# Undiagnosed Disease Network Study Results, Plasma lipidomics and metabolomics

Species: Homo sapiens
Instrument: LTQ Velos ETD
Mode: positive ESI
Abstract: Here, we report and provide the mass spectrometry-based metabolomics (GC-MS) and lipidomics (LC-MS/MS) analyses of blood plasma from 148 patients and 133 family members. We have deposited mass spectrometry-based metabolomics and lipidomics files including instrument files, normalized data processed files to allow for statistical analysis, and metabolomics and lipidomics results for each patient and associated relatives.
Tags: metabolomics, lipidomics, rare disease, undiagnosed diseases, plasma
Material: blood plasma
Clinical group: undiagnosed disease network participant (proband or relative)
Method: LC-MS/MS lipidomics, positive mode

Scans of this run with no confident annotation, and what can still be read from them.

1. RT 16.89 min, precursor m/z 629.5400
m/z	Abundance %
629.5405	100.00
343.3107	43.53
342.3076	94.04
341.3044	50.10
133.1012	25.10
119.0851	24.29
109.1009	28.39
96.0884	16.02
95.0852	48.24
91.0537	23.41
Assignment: By mass alone: 133.1012 C10H13+, 119.0851 C9H11+, 109.1009 C8H13+, 95.0852 C7H11+, 91.0537 C7H7+. Possible markers: 91.0537 (benzyl or tropylium).

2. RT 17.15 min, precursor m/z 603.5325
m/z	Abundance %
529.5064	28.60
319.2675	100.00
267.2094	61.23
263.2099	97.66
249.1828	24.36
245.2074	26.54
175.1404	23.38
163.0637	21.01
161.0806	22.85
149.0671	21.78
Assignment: Ion formula probably C39H71O4+. Some main peaks are unassigned, so the spectrum may be mixed.

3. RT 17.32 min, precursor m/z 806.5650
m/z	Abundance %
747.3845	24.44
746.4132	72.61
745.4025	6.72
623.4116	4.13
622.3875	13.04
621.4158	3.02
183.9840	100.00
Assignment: Ion formula probably C46H81NO8P+. A better scan would help confirm this. Some main peaks are unassigned, so the spectrum may be mixed.

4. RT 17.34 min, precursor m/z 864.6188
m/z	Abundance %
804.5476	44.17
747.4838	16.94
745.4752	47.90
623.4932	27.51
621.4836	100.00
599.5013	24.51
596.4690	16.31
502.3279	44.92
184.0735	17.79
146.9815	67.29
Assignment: Ion formula probably C46H90NO11S+. A better scan would help confirm this.

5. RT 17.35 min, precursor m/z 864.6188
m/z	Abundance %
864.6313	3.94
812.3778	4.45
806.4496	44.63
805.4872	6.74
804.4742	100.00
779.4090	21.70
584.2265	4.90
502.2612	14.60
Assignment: Ion formula probably C46H90NO11S+. A better scan would help confirm this. Some main peaks are unassigned, so the spectrum may be mixed.

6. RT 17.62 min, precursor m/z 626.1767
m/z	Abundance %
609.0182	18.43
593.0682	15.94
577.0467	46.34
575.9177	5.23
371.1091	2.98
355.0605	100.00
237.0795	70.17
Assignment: Likely siloxane background ion. A better scan would help confirm this.

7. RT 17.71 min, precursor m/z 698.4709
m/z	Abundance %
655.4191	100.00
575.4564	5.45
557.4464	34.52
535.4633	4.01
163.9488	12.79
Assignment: C36H70NNaO8P+; most likely C36H70NO8P as [M+Na]+. No structure assigned. Class: Glycerophospholipids. A better scan would help confirm this.

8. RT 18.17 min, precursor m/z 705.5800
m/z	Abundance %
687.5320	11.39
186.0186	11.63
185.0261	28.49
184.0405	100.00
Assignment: Ion formula probably C40H82O7P+. A better scan would help confirm this. Some main peaks are unassigned, so the spectrum may be mixed.

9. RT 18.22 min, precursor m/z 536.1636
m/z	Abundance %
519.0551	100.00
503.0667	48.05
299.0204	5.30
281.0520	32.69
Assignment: Likely siloxane background ion. A better scan would help confirm this.

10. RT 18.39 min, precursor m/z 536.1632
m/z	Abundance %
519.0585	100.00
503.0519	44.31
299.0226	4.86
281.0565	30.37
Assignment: Likely siloxane background ion. A better scan would help confirm this.

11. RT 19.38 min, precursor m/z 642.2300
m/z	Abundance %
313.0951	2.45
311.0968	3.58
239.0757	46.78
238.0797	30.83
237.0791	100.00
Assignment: Ranked ion formulas (unconfirmed): C28H40N3O12S+ (score 0.24, explains 100%).

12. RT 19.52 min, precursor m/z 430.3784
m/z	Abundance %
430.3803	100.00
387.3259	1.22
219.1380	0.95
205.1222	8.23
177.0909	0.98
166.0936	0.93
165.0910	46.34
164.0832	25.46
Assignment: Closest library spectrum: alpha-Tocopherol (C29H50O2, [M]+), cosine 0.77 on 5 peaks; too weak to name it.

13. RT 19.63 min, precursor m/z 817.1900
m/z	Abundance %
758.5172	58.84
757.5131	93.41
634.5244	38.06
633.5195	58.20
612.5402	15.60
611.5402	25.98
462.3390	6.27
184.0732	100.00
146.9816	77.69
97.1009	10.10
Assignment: By mass alone: 97.1009 C7H13+.

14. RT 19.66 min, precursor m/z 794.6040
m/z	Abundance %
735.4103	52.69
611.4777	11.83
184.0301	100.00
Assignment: Ion formula probably C46H85NO7P+. A better scan would help confirm this.

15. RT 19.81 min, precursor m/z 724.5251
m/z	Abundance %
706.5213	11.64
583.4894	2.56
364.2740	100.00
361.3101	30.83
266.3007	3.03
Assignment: Composition C41H75NO7P+; not identified further. A better scan would help confirm this.

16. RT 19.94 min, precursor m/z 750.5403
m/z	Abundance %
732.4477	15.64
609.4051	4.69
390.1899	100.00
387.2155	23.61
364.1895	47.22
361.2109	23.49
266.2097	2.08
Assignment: Composition C43H77NO7P+; not identified further. A better scan would help confirm this.

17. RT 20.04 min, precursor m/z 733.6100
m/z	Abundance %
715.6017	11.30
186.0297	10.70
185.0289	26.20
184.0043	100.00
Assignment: Losses from the precursor: H2O to 715.6017. Ion formula probably C41H84N2O6P+. The selected precursor is its M+2 isotope peak.

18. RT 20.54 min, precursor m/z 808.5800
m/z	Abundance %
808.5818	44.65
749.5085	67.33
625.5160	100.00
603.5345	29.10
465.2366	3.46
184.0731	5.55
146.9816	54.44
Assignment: Losses from the precursor: C3H9N to 749.5085. Ion formula probably C44H84NNaO8P+. Class: Glycerophospholipids.

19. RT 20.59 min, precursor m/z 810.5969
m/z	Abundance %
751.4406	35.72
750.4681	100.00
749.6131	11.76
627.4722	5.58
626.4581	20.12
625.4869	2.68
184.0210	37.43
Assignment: Ion formula probably C46H85NO8P+. Some main peaks are unassigned, so the spectrum may be mixed.

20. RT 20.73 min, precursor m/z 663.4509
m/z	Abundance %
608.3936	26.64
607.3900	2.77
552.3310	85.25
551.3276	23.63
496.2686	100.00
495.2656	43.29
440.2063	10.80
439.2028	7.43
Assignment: [M+H]+ of C42H63O4P, probably Tris(2,4-di-tert-butylphenyl)phosphate, CC(C)(C)c1ccc(OP(=O)(Oc2ccc(C(C)(C)C)cc2C(C)(C)C)Oc2ccc(C(C)(C)C)cc2C(C)(C)C)c(C(C)(C)C)c1.

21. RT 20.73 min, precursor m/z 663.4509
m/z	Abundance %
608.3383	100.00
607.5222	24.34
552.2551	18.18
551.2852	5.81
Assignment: Composition C42H64O4P+; not identified further. A better scan would help confirm this. Some main peaks are unassigned, so the spectrum may be mixed.

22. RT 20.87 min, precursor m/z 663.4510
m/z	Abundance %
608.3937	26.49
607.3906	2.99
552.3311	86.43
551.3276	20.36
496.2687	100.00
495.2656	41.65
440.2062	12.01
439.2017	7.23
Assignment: [M+H]+ of C42H63O4P, probably Tris(2,4-di-tert-butylphenyl)phosphate, CC(C)(C)c1ccc(OP(=O)(Oc2ccc(C(C)(C)C)cc2C(C)(C)C)Oc2ccc(C(C)(C)C)cc2C(C)(C)C)c(C(C)(C)C)c1.

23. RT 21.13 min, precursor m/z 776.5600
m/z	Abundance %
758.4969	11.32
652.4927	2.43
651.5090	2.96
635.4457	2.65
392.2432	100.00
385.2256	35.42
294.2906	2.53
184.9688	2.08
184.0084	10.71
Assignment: Composition C45H79NO7P+; not identified further. A better scan would help confirm this.

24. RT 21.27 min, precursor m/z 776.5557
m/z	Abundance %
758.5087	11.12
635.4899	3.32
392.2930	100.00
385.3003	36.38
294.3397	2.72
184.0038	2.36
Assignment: Ion formula probably C45H79NO7P+.

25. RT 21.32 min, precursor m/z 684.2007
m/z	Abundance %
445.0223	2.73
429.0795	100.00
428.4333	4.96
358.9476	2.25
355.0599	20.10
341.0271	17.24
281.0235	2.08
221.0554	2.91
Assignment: Likely siloxane background ion. A better scan would help confirm this.

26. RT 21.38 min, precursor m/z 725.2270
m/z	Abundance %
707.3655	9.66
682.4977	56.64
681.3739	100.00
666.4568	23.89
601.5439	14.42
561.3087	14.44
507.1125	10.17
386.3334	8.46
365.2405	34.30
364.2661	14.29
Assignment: Ion formula probably C33H41O18+. A better scan would help confirm this. Some main peaks are unassigned, so the spectrum may be mixed.

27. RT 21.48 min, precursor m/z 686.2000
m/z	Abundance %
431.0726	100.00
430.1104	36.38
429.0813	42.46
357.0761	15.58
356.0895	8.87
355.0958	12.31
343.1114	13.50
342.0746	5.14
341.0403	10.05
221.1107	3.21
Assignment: Likely siloxane background ion. A better scan would help confirm this.

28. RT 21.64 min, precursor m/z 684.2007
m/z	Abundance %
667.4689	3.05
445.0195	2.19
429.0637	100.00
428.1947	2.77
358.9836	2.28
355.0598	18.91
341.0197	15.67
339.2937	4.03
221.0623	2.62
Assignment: Likely siloxane background ion. A better scan would help confirm this.

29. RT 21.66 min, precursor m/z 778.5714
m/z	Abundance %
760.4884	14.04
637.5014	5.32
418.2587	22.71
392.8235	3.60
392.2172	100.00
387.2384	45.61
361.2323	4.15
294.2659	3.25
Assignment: Composition C45H81NO7P+; not identified further. Class: Glycerophospholipids. A better scan would help confirm this.

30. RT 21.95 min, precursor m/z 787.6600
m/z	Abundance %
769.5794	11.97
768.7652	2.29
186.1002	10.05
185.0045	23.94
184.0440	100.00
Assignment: Ion formula probably C45H90N2O6P+. The selected precursor is its M+2 isotope peak.

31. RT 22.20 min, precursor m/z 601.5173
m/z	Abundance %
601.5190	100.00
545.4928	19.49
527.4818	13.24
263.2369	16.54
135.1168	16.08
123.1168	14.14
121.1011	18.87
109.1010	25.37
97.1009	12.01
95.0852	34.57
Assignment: Ion formula probably C39H69O4+.

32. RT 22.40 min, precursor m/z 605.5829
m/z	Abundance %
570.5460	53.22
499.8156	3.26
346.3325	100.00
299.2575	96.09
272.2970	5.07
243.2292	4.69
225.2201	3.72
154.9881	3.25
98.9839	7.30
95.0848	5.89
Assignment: Losses from the precursor: H2O + NH3 to 570.5460. By mass alone: 95.0848 C7H11+.

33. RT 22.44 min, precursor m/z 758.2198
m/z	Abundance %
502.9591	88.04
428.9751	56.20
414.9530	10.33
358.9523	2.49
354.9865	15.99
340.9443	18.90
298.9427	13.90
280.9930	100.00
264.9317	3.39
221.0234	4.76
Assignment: Likely siloxane background ion. A better scan would help confirm this.

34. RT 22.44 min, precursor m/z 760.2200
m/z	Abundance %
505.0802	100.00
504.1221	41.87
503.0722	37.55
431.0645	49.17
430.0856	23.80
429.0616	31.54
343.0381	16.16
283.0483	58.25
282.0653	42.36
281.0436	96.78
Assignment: Likely siloxane background ion. A better scan would help confirm this.
